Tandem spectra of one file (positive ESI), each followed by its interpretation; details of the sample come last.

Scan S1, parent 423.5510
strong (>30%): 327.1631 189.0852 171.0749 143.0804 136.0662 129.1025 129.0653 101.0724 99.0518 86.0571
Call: Fragments with one fitting formula: 129.1025 C6H13N2O+, 129.0653 C5H9N2O2+. Retention 2.8 min.

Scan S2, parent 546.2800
strong (>30%): 339.2877 207.9988 [C3H8NNaO6P+] 184.0713
medium (5-30%): 485.2593 340.2935 291.1924 [C16H28NaO3+] 146.9835 [C4H4O4P+] 120.9629 111.1187 110.0171
Call: A weak lead: LPS 18:1, C24H46NO9P, [M+Na]+. (p = 0.57). Retention 6.8 min.

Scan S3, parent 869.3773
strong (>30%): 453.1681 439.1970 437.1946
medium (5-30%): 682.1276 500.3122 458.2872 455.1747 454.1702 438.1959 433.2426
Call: No annotation. Retention 5.7 min.

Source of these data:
Study organism: Pseudomonas aeruginosa group
Instrument: maXis
Material: sputum culture in artificial CF medium
Setting: pH 7.5
Data set: WinCF pH Experiments
